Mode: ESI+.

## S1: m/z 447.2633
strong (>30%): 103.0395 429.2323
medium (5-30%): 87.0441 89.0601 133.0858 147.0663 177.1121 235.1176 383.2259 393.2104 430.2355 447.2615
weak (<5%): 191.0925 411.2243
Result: Fragments with one fitting formula: 103.0395 C4H7O3+, 89.0601 C4H9O2+, 87.0441 C4H7O2+. Commonly read as 89.0601 (polyethylene glycol unit), though other structures fit. Retention time: 2.6 min.

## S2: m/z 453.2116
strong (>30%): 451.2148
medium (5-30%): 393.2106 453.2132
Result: Ion formula probably C18H38KO10+. Another ion of the same compound would help confirm this. Much of the strong signal is not assigned to this ion. Retention time: 2.6 min.

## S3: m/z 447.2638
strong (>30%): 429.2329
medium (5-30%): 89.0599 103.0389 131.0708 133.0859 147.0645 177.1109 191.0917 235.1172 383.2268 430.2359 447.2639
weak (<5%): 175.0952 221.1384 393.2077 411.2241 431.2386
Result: Fragments with one fitting formula: 131.0708 C6H11O3+, 103.0389 C4H7O3+, 89.0599 C4H9O2+. Commonly read as 89.0599 (polyethylene glycol unit), though other structures fit. Retention time: 2.6 min.

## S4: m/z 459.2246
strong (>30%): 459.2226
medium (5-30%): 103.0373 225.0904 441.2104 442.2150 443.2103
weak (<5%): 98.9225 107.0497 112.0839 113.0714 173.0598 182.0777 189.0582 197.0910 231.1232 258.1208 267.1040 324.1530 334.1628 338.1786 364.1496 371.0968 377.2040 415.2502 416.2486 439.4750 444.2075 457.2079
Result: Fragments with one fitting formula: 113.0714 C5H9N2O+, 107.0497 C7H7O+. Retention time: 2.6 min.

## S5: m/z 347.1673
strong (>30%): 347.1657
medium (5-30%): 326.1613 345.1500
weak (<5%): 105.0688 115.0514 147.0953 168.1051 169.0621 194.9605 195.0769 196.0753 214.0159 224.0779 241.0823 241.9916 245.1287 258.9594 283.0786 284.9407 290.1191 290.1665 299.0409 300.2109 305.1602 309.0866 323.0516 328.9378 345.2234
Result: Ion formula probably C14H28NaO8+. Another ion of the same compound would help confirm this. Retention time: 2.7 min.

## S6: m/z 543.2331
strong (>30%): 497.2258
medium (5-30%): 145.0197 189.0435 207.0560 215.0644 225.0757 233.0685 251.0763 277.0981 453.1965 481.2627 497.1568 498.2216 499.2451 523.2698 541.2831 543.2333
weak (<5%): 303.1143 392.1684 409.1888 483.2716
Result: Precursor loses CH2O2 to 497.2258. Tentative formulas, best first: C28H35N2O9+ (score 0.57, explains 70%). The first would be C28H34N2O9 as [M+H]+. Assuming C28H35N2O9+: peaks explained: 499.2451 C27H35N2O7+, 497.2258 C27H33N2O7+, 409.1888 C27H25N2O2+, 392.1684 C20H26NO7+, 277.0981 C17H13N2O2+, 251.0763 C9H15O8+, 225.0757 C11H13O5+, 215.0644 C8H11N2O5+, 207.0560 C13H7N2O+. Retention time: 2.7 min.

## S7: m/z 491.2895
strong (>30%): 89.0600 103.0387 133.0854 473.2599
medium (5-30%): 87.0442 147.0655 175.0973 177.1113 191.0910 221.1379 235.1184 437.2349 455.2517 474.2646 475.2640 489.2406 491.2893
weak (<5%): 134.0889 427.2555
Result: Ion formula probably C28H44O5P+. This spectrum alone may not be enough to confirm it. Retention time: 2.7 min.

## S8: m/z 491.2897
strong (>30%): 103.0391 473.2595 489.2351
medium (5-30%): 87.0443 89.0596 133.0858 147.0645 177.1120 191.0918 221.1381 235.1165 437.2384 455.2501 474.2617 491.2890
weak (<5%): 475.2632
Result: Ion formula probably C28H44O5P+. This spectrum alone may not be enough to confirm it. Retention time: 2.7 min.

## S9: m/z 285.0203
strong (>30%): 156.0115 [C6H6NO2S+ (*S(=O)(=O)c1ccc(N)cc1)] 285.0204 [C10H10ClN4O2S+ (precursor)]
medium (5-30%): 92.0492 [C6H6N+ (*c1ccc(N)cc1)] 108.0445 [C6H6NO+ loss of C4H4ClN3OS] 130.0217 157.0150 158.0105 [C5H5ClN3O+ loss of C5H5NOS]
Result: Likely Sulfachloropyridazine, Nc1ccc(S(=O)(=O)Nc2ccc(Cl)nn2)cc1 (C10H9ClN4O2S, [M+H]+). Class: Benzene and substituted derivatives. Retention time: 2.7 min.
Ranked candidates for C10H9ClN4O2S [M+H]+: 87% Sulfachloropyridazine, Nc1ccc(S(=O)(=O)Nc2ccc(Cl)nn2)cc1; 4% Sulfaclozine, Nc1ccc(S(=O)(=O)Nc2cncc(Cl)n2)cc1; 9% other

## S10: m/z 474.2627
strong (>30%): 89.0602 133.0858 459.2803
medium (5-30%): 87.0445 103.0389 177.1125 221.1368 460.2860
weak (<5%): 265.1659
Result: Fragments with one fitting formula: 103.0389 C4H7O3+, 89.0602 C4H9O2+, 87.0445 C4H7O2+. Commonly read as 89.0602 (polyethylene glycol unit), though other structures fit. Retention time: 2.7 min.

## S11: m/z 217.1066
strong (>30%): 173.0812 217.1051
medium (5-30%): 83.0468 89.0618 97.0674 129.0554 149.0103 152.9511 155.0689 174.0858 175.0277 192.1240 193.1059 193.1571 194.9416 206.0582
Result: The ion is C10H17O5+. This scan alone may not settle the call. Retention time: 2.7 min.

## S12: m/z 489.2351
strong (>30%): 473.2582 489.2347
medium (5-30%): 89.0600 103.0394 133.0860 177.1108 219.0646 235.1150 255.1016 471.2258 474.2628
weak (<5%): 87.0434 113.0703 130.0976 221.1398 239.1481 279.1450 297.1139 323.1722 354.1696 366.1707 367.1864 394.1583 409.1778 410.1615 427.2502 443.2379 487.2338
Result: Precursor loses H2O to 471.2258. Fragments with one fitting formula: 113.0703 C5H9N2O+, 103.0394 C4H7O3+, 89.0600 C4H9O2+. Commonly read as 89.0600 (polyethylene glycol unit), though other structures fit. Retention time: 2.8 min.

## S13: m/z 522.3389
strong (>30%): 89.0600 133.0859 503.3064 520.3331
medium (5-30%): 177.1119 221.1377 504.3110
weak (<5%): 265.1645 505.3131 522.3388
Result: Fragments with one fitting formula: 89.0600 C4H9O2+. Commonly read as 89.0600 (polyethylene glycol unit), though other structures fit. Retention time: 2.8 min.

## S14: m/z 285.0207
strong (>30%): 156.0115 [C6H6NO2S+ (*S(=O)(=O)c1ccc(N)cc1)] 285.0200 [C10H10ClN4O2S+ (precursor)]
medium (5-30%): 92.0499 [C6H6N+ (*c1ccc(N)cc1)] 108.0456 157.0127 158.0083
Result: Likely Sulfachloropyridazine, Nc1ccc(S(=O)(=O)Nc2ccc(Cl)nn2)cc1 (C10H9ClN4O2S, [M+H]+). Retention time: 2.8 min.
Ranked candidates for C10H9ClN4O2S [M+H]+: 90% Sulfachloropyridazine, Nc1ccc(S(=O)(=O)Nc2ccc(Cl)nn2)cc1; 4% Sulfaclozine, Nc1ccc(S(=O)(=O)Nc2cncc(Cl)n2)cc1; 6% other

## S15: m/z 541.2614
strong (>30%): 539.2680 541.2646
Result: Ion formula probably C22H46KO12+. Another ion of the same compound would help confirm this. Retention time: 2.8 min.

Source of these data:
Sample origin: Homo sapiens
MS platform: maXis
Study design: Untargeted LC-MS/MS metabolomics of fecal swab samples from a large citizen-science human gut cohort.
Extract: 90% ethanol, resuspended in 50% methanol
Material: feces
Data set: AmericanGut3K dataset
Accession: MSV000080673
